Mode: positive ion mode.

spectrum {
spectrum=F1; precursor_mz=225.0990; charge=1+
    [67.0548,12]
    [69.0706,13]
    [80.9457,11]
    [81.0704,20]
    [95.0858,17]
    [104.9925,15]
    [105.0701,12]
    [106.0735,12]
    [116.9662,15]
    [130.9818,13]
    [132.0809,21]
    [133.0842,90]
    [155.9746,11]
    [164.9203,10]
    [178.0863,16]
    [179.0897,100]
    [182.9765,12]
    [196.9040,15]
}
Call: Reads as inorganic or metal-containing ion. This scan alone may not settle the call. Estimated probability 0.78. Eluted at 42 s.

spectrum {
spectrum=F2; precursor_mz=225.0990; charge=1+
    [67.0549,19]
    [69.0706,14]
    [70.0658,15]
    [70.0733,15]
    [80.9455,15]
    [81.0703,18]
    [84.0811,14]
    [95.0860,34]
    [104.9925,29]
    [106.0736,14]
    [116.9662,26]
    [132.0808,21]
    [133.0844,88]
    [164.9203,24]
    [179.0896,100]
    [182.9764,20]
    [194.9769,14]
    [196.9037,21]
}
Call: Reads as inorganic or metal-containing ion. This scan alone may not settle the call. Estimated probability 0.78. Eluted at 43 s.

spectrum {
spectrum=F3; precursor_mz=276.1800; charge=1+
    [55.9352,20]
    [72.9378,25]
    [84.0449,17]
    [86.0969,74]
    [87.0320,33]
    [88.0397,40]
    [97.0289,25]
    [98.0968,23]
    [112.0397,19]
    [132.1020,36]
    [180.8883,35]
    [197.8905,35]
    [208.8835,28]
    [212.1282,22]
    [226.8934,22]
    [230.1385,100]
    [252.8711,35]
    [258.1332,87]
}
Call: Reads as inorganic or metal-containing ion. This scan alone may not settle the call. Estimated probability 0.78. Eluted at 44 s.

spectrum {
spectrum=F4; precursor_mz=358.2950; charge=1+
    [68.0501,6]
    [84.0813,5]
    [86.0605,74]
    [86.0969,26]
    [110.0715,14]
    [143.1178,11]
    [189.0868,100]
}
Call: Best ion formula, uncertain: C20H40NO4+. The call may need more than this one scan. Estimated probability 0.66. Eluted at 45 s.

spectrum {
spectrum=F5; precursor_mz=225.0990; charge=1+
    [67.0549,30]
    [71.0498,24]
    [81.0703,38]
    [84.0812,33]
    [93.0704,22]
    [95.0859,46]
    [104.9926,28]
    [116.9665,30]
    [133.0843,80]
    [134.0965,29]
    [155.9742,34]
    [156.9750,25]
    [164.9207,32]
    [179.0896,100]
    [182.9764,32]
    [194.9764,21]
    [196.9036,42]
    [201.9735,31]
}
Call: Reads as inorganic or metal-containing ion. This scan alone may not settle the call. Estimated probability 0.78. Eluted at 45 s.

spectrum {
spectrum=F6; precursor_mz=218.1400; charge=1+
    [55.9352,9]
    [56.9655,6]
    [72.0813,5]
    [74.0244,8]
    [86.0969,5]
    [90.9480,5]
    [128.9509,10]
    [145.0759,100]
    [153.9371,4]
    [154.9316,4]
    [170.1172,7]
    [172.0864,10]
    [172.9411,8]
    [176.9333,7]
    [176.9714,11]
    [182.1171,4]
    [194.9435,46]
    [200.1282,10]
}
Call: Best ion formula, uncertain: C10H20NO4+. Much of the strong signal is not assigned to this ion. Eluted at 40 s.

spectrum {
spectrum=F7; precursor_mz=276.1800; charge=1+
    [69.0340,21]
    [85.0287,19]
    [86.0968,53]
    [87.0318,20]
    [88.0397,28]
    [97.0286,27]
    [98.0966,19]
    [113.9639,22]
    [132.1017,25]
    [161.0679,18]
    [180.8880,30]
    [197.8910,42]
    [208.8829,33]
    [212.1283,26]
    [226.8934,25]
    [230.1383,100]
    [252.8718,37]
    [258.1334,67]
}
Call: Reads as inorganic or metal-containing ion. This scan alone may not settle the call. Estimated probability 0.78. Eluted at 45 s.

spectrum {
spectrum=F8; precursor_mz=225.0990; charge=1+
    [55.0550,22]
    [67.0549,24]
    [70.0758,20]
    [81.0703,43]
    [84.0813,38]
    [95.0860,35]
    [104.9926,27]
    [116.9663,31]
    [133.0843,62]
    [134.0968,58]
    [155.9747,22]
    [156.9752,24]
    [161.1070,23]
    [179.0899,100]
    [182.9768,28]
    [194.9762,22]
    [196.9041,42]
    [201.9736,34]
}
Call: Reads as inorganic or metal-containing ion. This scan alone may not settle the call. Estimated probability 0.78. Eluted at 46 s.

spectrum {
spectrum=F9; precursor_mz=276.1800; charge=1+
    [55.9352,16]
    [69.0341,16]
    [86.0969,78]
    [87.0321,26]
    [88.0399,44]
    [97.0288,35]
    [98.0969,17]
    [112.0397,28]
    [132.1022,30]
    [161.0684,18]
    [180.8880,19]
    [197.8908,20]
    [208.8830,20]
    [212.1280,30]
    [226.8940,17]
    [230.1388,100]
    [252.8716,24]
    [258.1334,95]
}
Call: Reads as inorganic or metal-containing ion. This scan alone may not settle the call. Estimated probability 0.78. Eluted at 43 s.

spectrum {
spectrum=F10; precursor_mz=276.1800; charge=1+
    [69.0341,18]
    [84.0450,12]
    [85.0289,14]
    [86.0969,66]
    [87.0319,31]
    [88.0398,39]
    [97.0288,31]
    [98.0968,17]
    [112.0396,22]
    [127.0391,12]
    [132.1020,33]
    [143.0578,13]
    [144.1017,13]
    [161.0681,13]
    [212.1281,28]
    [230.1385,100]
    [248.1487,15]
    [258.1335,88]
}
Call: Reads as inorganic or metal-containing ion. This scan alone may not settle the call. Estimated probability 0.78. Eluted at 38 s.

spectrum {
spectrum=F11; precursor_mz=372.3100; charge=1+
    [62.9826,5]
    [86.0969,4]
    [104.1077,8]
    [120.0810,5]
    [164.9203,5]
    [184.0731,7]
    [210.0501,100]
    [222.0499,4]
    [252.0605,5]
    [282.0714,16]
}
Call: Best ion formula, uncertain: C21H42NO4+. This scan alone may not settle the call. Much of the strong signal is not assigned to this ion. Eluted at 40 s.

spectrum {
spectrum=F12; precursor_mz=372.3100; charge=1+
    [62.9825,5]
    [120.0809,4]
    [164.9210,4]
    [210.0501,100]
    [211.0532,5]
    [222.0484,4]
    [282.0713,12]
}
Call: Best ion formula, uncertain: C21H42NO4+. This scan alone may not settle the call. Much of the strong signal is not assigned to this ion. Eluted at 41 s.

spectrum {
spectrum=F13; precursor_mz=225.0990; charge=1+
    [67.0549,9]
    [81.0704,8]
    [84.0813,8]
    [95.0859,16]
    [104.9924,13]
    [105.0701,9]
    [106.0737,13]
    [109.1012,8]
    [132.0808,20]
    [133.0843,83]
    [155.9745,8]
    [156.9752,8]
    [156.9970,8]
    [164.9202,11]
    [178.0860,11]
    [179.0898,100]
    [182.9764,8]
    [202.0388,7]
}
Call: Reads as inorganic or metal-containing ion. This scan alone may not settle the call. Estimated probability 0.78. Eluted at 41 s.

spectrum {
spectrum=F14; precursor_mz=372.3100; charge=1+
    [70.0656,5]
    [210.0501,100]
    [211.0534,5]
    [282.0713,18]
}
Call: Best ion formula, uncertain: C21H42NO4+. This scan alone may not settle the call. Much of the strong signal is not assigned to this ion. Eluted at 44 s.

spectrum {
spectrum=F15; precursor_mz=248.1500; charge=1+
    [55.9351,10]
    [70.0658,13] (C4H8N+)
    [72.0815,36] (C4H10N+)
    [73.0849,12]
    [84.0450,34] (C4H6NO+)
    [84.0811,21] (C5H10N+)
    [86.0969,25] (C5H12N+)
    [95.0607,24]
    [98.0969,22] (C6H12N+)
    [118.0862,11] (C5H12NO2+)
    [142.1232,10] (C8H16NO+)
    [158.0603,12]
    [175.0869,12]
    [196.9325,9]
    [224.9279,40]
    [230.1386,100] (C11H20NO4+)
    [231.0760,14]
    [248.1494,25] (C11H22NO5+ precursor)
}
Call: Best ion formula, uncertain: C11H22NO5+. This scan alone may not settle the call. Estimated probability 0.81. Eluted at 39 s.

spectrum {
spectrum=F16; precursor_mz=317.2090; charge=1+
    [70.0656,8] (C4H8N+)
    [80.9486,8]
    [84.0452,8] (C4H6NO+)
    [84.0812,100] (C5H10N+)
    [98.9757,7]
    [130.0863,31] (C6H12NO2+)
    [136.0751,7] (C8H10NO+)
    [142.0867,6] (C7H12NO2+)
    [152.0815,9]
    [196.9929,7]
    [198.0874,9]
    [198.8540,9]
    [202.0827,8]
    [238.0158,25]
    [254.1743,23] (C14H24NO3+)
    [273.1168,10]
    [293.8628,7]
    [317.2069,49] (C15H29N2O5+ precursor)
}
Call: Best ion formula, uncertain: C15H29N2O5+. This scan alone may not settle the call. Estimated probability 0.82. Eluted at 42 s.
Structure candidates for C15H28N2O5 [M+H]+, most likely first: 9-[[(5S)-5-amino-5-carboxypentyl]amino]-9-oxononanoic acid, NC(CCCCNC(=O)CCCCCCCC(=O)O)C(=O)O, p=25%; 9-[[(1S)-5-amino-1-carboxypentyl]amino]-9-oxononanoic acid, NCCCCC(NC(=O)CCCCCCCC(=O)O)C(=O)O (in silico), p=6%; other, p=69%

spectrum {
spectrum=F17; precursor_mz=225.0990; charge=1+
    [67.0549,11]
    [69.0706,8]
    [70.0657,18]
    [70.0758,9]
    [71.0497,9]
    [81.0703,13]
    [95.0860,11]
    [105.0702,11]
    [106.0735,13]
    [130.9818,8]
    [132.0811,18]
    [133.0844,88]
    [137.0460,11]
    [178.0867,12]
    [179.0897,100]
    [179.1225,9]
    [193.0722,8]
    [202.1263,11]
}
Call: Reads as inorganic or metal-containing ion. This scan alone may not settle the call. Estimated probability 0.78. Eluted at 39 s.

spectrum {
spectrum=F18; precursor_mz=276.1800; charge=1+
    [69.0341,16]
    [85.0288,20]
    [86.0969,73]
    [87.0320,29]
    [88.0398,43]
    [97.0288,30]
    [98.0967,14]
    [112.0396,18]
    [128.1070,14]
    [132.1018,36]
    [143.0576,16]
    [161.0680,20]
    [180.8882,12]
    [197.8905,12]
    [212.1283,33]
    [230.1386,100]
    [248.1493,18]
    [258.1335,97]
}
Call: Reads as inorganic or metal-containing ion. This scan alone may not settle the call. Estimated probability 0.78. Eluted at 40 s.

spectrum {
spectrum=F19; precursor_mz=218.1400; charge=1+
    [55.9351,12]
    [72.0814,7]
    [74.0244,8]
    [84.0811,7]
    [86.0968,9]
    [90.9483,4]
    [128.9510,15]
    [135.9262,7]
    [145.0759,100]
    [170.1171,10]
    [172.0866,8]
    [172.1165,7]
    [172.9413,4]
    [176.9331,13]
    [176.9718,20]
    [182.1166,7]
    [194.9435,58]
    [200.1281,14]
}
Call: Best ion formula, uncertain: C10H20NO4+. Much of the strong signal is not assigned to this ion. Eluted at 39 s.

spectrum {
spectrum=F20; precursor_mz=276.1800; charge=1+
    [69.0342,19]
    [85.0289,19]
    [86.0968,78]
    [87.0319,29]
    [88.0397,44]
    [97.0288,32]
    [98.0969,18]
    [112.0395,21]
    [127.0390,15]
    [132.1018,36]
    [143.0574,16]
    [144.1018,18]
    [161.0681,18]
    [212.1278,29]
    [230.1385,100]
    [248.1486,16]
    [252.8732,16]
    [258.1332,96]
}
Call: Reads as inorganic or metal-containing ion. This scan alone may not settle the call. Estimated probability 0.78. Eluted at 41 s.

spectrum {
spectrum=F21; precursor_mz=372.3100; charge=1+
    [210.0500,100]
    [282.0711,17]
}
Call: Best ion formula, uncertain: C21H42NO4+. This scan alone may not settle the call. Much of the strong signal is not assigned to this ion. Eluted at 42 s.

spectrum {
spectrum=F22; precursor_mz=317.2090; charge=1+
    [55.9352,7]
    [70.0657,15] (C4H8N+)
    [84.0448,6] (C4H6NO+)
    [84.0813,100] (C5H10N+)
    [84.9601,7]
    [100.0762,6] (C5H10NO+)
    [130.0862,33] (C6H12NO2+)
    [136.0758,8] (C8H10NO+)
    [152.0813,25]
    [154.9834,6]
    [176.1472,6]
    [198.8996,6]
    [238.0179,11]
    [254.1747,31] (C14H24NO3+)
    [293.8600,14]
    [317.2062,54] (C15H29N2O5+ precursor)
}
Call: Best ion formula, uncertain: C15H29N2O5+. Estimated probability 0.83. Eluted at 44 s.
Structure candidates for C15H28N2O5 [M+H]+, most likely first: 9-[[(5S)-5-amino-5-carboxypentyl]amino]-9-oxononanoic acid, NC(CCCCNC(=O)CCCCCCCC(=O)O)C(=O)O, p=34%; 9-[[(1S)-5-amino-1-carboxypentyl]amino]-9-oxononanoic acid, NCCCCC(NC(=O)CCCCCCCC(=O)O)C(=O)O (in silico), p=8%; other, p=58%

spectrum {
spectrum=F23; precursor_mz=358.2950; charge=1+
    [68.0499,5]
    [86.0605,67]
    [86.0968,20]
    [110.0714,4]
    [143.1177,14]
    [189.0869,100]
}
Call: Best ion formula, uncertain: C20H40NO4+. The call may need more than this one scan. Much of the strong signal is not assigned to this ion. Eluted at 44 s.

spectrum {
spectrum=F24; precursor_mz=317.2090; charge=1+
    [55.9353,27]
    [70.0657,57] (C4H8N+)
    [72.0993,27]
    [84.0447,26] (C4H6NO+)
    [84.0812,100] (C5H10N+)
    [84.9597,26]
    [86.0967,100] (C5H12N+)
    [113.0611,25] (C6H9O2+)
    [122.0712,26]
    [152.0825,28]
    [198.0882,30]
    [216.1015,48]
    [221.8704,37]
    [244.0959,35]
    [254.1059,31]
    [281.8616,43]
    [293.8596,89]
    [317.2047,27] (C15H29N2O5+ precursor)
}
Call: Best ion formula, uncertain: C15H29N2O5+. This scan alone may not settle the call. Estimated probability 0.82. Eluted at 46 s.
Structure candidates for C15H28N2O5 [M+H]+, most likely first: 9-[[(5S)-5-amino-5-carboxypentyl]amino]-9-oxononanoic acid, NC(CCCCNC(=O)CCCCCCCC(=O)O)C(=O)O, p=25%; 9-[[(1S)-5-amino-1-carboxypentyl]amino]-9-oxononanoic acid, NCCCCC(NC(=O)CCCCCCCC(=O)O)C(=O)O (in silico), p=6%; other, p=69%

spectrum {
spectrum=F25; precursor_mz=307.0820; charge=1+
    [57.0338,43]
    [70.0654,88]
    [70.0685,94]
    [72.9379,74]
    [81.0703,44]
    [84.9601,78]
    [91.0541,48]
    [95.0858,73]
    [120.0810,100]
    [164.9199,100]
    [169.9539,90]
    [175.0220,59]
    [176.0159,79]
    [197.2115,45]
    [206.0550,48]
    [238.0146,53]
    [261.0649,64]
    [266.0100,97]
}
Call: Best ion formula, uncertain: C16H11N4O3+. The call may need more than this one scan. Eluted at 39 s.

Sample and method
Sample origin: Papio
Mass spectrometer: Q Exactive
Preparation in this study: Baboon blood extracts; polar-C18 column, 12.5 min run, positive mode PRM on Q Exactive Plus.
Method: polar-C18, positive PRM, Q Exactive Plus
Material: blood
Dataset: Massive UTEP BB Pos PRM 04192019
